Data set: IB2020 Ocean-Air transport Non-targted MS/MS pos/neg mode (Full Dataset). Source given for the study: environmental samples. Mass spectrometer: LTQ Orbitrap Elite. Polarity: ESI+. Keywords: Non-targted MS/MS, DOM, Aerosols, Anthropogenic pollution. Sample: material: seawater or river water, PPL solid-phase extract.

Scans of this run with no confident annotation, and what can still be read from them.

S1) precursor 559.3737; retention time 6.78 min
559.3724:1000 "C32H51N2O6+ (precursor)";541.3620:272 "C32H49N2O5+ loss of H2O";542.3650:103
Ion formula probably C32H51N2O6+.
Structure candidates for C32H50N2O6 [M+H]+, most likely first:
0.12 CC1CC(C)CC(C)C(O)C(C#N)=CC=CCC(C2CCCC2C(=O)N2CCOCC2)OC(=O)CC(O)C(C)C1
0.04 CC1(C)CC(C(CC(=O)O)NC(=O)CON=C2C=C3CCC4C(CCC5(C)C4CCC5(C)O)C3(C)CC2)CCO1
0.84 none of these

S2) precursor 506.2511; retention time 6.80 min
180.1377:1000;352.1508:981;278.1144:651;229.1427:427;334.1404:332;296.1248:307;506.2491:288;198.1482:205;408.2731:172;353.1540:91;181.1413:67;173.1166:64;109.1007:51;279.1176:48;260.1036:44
Tentative formulas, best first: C23H41NO9P+ 0.49. Precursor loses H3PO4 to 408.2731. Small ions: 173.1166 C9H17O3+, 109.1007 C8H13+.

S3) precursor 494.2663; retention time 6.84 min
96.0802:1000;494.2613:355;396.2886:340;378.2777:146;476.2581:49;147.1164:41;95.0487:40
Tentative formulas, best first: C27H41ClNO5+ 0.08. Precursor loses H3PO4 to 396.2886. Small ions: 96.0802 C6H10N+.

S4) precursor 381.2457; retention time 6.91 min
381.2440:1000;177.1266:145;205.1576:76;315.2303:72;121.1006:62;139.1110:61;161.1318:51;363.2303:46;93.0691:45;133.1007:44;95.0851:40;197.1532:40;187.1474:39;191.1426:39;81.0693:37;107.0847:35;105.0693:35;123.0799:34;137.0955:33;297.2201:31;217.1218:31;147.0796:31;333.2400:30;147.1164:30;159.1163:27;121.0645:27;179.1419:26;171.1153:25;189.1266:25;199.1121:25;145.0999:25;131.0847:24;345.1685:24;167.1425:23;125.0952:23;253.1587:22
Tentative formulas, best first: C22H37O3S+ 0.41. Precursor loses CH4S to 333.2400. Small ions: 167.1425 C11H19O+, 161.1318 C12H17+, 159.1163 C12H15+, 147.1164 C11H15+, 139.1110 C9H15O+, 137.0955 C9H13O+, 133.1007 C10H13+, 131.0847 C10H11+, 125.0952 C8H13O+, 123.0799 C8H11O+, 121.1006 C9H13+, 121.0645 C8H9O+, 107.0847 C8H11+, 105.0693 C8H9+, 95.0851 C7H11+, 93.0691 C7H9+, 81.0693 C6H9+.

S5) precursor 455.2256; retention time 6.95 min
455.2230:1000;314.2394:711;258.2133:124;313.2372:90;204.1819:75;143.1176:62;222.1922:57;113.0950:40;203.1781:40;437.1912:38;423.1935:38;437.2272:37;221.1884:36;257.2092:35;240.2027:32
Ion formula probably C21H36NaO9+. This scan alone may not settle the call.

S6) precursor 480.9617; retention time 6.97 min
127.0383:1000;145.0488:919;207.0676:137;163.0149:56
Small ions: 145.0488 C6H9O4+, 127.0383 C6H7O3+.

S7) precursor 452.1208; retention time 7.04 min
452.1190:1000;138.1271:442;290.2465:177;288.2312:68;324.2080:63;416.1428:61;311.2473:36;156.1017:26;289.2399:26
Precursor loses HCl to 416.1428. Small ions: 156.1017 C8H14NO2+, 138.1271 C9H16N+.

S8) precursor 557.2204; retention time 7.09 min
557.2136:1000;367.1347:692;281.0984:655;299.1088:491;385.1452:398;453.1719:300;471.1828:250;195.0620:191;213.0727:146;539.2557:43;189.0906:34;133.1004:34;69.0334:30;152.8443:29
Tentative formulas, best first: C24H38NaO13+ 0.35.

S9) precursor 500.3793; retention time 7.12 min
117.0904:1000 "C6H13O2+";59.0487:636 "C3H7O+";175.1321:293 "C9H19O3+";115.0750:94 "C6H11O2+";233.1738:64 "C12H25O4+"
Likely PPG (8), CC(O)COC(C)COC(C)COC(C)COC(C)COC(C)COC(C)COC(C)CO (C24H50O9, [M+NH4]+). Class: Organooxygen compounds.
Structure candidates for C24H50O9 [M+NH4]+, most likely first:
0.71 PPG (8), CC(O)COC(C)COC(C)COC(C)COC(C)COC(C)COC(C)COC(C)CO
0.06 CC(O)COC(C)COC(C)COC(C)COCC(C)OCC(C)OCC(C)OCC(C)O
0.23 none of these

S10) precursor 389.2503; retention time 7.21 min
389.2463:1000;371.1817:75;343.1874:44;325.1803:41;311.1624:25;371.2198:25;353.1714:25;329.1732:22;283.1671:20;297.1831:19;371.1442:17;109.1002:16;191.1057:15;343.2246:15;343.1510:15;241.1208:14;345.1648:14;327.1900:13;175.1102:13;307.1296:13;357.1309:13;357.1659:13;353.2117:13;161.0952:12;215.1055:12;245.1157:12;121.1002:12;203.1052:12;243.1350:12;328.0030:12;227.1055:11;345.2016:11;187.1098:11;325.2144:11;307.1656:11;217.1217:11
Small ions: 121.1002 C9H13+, 109.1002 C8H13+.

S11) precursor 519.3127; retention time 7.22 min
519.3145:1000 "C24H48NaO10+ (precursor)";447.2911:245 "C21H44NaO8+ loss of C3H4O2";501.3741:23;445.3471:21;391.2052:10
[M+Na]+ of C24H48O10; best candidate, uncertain: CCCCCCCOCCOCCOCCOCCOCCOCCOCCOCCC(=O)O.
Structure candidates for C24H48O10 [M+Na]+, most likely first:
0.64 CCCCCCCOCCOCCOCCOCCOCCOCCOCCOCCC(=O)O
0.05 CC(O)COC(C)COC(C)COC(C)COC(C)COC(C)COC(C)COCCC(=O)O
0.31 none of these

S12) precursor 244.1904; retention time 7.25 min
212.1638:1000 "C12H22NO2+ loss of CH4O";167.1425:146 "C11H19O+ loss of C2H7NO2";149.1318:141 "C11H17+ loss of C2H9NO3";225.9812:138;166.1577:75 "C11H20N+ loss of C2H6O3";184.1685:71 "C11H22NO+ loss of C2H4O2";198.9707:69;229.0999:59;177.1264:50 "C12H17O+ loss of CH9NO2";194.1536:49 "C12H20NO+ loss of CH6O2"
C13H26NO3+; most likely C13H25NO3 as [M+H]+. No structure assigned.

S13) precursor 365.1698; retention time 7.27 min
365.1682:1000 "C14H31NaO7P+ (precursor)";265.0803:515 "C8H19NaO6P+ loss of C6H12O";146.9812:229 "C2H5NaO4P+";247.0698:183 "C8H17NaO5P+ loss of C6H14O2";321.1424:67 "C12H27NaO6P+ loss of C2H4O";164.9917:56 "C2H7NaO5P+";203.0436:40 "C6H13NaO4P+ loss of C8H18O3";139.1111:31 "C9H15O+";125.0955:27 "C8H13O+";221.0541:25 "C6H15NaO5P+ loss of C8H16O2";183.1372:22 "C11H19O2+ loss of C3H12NaO5P";317.2071:21
Likely bis(2-butoxyethyl) 2-hydroxyethyl phosphate, CCCCOCCOP(=O)(OCCO)OCCOCCCC (C14H31O7P, [M+Na]+). Class: Organic phosphoric acids and derivatives.
Structure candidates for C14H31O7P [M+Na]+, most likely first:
0.73 bis(2-butoxyethyl) 2-hydroxyethyl phosphate, CCCCOCCOP(=O)(OCCO)OCCOCCCC
0.27 none of these

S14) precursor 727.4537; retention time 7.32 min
727.4496:1000 "C41H63N2O9+ (precursor)";709.4388:193 "C41H61N2O8+ loss of H2O";710.4429:100;691.4302:33 "C41H59N2O7+ loss of 2 H2O";692.4271:17;212.1647:12;156.1022:10 "C8H14NO2+"
C41H63N2O9+; most likely C41H62N2O9 as [M+H]+. No structure assigned.

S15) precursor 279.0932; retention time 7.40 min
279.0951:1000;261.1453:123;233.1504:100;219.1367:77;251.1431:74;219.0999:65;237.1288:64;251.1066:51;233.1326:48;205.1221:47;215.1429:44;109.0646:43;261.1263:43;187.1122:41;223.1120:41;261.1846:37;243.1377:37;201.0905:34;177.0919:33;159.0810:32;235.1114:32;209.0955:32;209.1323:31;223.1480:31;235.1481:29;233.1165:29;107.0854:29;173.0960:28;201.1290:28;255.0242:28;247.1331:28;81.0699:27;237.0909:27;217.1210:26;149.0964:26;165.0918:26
Small ions: 109.0646 C7H9O+, 81.0699 C6H9+.
